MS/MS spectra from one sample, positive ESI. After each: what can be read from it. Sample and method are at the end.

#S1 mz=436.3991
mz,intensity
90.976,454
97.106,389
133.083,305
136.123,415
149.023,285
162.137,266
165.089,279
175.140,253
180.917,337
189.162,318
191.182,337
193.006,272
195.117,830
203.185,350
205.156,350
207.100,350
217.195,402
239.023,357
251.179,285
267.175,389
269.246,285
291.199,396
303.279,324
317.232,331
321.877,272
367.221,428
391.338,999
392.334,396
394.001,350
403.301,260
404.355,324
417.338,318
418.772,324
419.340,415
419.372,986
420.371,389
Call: Mass differences fit NH3 to 419.372. Composition C24H54NO5+; not identified further. This scan alone may not settle the call. Much of the strong signal is not assigned to this ion. Retention time: 8.1 min.

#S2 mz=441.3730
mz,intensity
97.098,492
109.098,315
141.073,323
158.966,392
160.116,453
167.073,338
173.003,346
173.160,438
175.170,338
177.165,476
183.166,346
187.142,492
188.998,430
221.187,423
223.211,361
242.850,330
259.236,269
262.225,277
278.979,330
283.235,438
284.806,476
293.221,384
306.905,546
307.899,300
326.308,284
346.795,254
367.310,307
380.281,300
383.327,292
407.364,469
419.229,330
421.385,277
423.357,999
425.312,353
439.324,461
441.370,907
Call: Tentative composition C30H49O2+. Much of the strong signal is not assigned to this ion. Retention time: 8.4 min.

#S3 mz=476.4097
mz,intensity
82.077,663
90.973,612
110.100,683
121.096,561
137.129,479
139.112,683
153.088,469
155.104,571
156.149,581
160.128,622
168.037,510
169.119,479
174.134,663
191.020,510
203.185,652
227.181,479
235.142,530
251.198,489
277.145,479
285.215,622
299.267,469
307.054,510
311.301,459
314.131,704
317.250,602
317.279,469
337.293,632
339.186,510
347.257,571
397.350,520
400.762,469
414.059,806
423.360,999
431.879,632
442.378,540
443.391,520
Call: Tentative composition C30H54NO3+. Much of the strong signal is not assigned to this ion. Retention time: 8.5 min.

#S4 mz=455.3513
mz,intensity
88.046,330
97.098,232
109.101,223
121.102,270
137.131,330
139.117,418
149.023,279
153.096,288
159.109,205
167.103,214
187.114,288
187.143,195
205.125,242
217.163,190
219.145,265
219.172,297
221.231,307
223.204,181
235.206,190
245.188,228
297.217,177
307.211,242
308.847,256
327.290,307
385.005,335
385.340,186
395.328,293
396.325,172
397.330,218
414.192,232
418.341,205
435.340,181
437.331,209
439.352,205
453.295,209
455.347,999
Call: Mass differences fit C2H4O2 to 395.328. Tentative composition C30H47O3+. Much of the strong signal is not assigned to this ion. Retention time: 8.2 min.

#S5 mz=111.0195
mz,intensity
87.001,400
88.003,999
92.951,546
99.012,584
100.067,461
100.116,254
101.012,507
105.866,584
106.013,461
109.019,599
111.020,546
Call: Tentative composition C2H8O3P+. This scan alone may not settle the call. Much of the strong signal is not assigned to this ion. Retention time: 8.1 min.

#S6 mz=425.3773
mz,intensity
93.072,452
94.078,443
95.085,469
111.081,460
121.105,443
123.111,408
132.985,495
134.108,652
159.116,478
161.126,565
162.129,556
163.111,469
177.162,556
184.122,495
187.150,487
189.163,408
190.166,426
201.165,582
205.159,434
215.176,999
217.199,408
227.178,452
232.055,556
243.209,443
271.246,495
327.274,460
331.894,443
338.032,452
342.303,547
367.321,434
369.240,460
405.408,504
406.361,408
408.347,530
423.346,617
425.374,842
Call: Composition C30H49O+; not identified further. This scan alone may not settle the call. Much of the strong signal is not assigned to this ion. Retention time: 8.7 min.

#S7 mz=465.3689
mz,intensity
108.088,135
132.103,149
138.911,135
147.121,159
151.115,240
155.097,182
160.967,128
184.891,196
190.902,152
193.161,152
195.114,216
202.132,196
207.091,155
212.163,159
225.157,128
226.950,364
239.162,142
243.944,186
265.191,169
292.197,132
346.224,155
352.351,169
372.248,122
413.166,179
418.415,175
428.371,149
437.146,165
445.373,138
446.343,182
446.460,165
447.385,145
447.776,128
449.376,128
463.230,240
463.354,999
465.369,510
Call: Tentative composition C30H50NaO2+. This ion alone may not settle the call. Much of the strong signal is not assigned to this ion. Retention time: 8.6 min.

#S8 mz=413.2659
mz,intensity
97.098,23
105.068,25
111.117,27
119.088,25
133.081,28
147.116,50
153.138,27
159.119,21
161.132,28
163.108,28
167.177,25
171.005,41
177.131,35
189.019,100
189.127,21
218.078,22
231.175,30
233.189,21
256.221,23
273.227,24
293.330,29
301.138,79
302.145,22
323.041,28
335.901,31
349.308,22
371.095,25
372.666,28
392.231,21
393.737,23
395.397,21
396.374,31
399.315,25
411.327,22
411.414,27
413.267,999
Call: Tentative composition C24H38NaO4+. Retention time: 8.7 min.

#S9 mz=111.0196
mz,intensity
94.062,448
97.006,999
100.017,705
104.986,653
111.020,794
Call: Tentative composition C2H8O3P+. This scan alone may not settle the call. Retention time: 8.0 min.

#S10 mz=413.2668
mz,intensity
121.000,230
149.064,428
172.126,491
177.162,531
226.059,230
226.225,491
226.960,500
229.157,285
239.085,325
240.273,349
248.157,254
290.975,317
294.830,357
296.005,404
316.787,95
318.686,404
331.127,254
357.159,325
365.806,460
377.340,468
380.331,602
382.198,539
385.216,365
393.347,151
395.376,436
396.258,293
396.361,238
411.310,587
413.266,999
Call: Tentative composition C24H38NaO4+. This scan alone may not settle the call. Much of the strong signal is not assigned to this ion. Retention time: 8.8 min.

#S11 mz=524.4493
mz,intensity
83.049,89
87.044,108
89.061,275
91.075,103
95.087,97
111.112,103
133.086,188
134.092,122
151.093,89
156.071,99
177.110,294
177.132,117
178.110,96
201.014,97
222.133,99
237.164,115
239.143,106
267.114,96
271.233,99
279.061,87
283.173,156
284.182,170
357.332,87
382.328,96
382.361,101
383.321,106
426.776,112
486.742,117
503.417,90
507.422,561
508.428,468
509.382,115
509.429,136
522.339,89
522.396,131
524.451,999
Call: Mass differences fit NH3 to 507.422. Tentative composition C28H62NO7+. This scan alone may not settle the call. Retention time: 8.2 min.

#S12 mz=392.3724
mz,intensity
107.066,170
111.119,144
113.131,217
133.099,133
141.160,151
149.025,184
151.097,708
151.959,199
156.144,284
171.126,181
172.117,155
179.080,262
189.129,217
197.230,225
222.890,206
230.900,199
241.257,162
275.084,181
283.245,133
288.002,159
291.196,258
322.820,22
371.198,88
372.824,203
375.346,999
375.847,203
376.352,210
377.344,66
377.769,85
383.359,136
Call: Mass differences fit NH3 to 375.346. Tentative composition C22H50NO4+. This scan alone may not settle the call. Much of the strong signal is not assigned to this ion. Retention time: 8.3 min.

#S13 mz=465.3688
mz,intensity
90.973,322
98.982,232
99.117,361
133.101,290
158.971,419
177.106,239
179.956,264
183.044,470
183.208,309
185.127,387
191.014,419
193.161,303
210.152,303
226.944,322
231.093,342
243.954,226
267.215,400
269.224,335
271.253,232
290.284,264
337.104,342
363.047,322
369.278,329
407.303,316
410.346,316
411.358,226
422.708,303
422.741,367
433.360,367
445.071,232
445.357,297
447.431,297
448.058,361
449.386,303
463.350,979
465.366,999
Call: Tentative composition C30H50NaO2+. This ion alone may not settle the call. Much of the strong signal is not assigned to this ion. Retention time: 8.8 min.

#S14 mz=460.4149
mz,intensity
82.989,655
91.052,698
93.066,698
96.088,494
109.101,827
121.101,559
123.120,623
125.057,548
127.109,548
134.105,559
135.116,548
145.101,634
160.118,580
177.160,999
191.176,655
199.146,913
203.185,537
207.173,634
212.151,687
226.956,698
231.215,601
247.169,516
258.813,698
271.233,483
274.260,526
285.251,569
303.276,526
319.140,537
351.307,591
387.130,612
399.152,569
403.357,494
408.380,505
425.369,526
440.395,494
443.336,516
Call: Tentative composition C30H54NO2+. Much of the strong signal is not assigned to this ion. Retention time: 8.6 min.

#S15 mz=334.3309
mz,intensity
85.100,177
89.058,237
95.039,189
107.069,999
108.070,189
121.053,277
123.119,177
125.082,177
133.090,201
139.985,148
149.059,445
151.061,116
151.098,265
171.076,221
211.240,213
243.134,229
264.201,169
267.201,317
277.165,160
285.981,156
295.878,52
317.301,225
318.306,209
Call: Tentative composition C19H44NO3+. This scan alone may not settle the call. Much of the strong signal is not assigned to this ion. Retention time: 8.1 min.

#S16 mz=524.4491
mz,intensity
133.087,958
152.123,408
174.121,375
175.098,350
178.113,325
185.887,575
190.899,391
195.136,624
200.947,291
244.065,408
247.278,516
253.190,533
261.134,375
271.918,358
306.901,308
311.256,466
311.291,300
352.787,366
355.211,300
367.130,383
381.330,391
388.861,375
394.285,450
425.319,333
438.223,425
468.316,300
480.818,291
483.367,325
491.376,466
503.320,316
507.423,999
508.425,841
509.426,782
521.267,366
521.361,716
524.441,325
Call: Mass differences fit NH3 to 507.423. Tentative composition C28H62NO7+. This scan alone may not settle the call. Much of the strong signal is not assigned to this ion. Retention time: 8.3 min.

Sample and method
Organism or sample type: Homo sapiens
Mass spectrometer: maXis
Sample metadata: clinical group: healthy; method: C18 positive ESI, maXis Q-TOF; time: week 8; material: skin swab, Foot; treatment: personal products resumed
Data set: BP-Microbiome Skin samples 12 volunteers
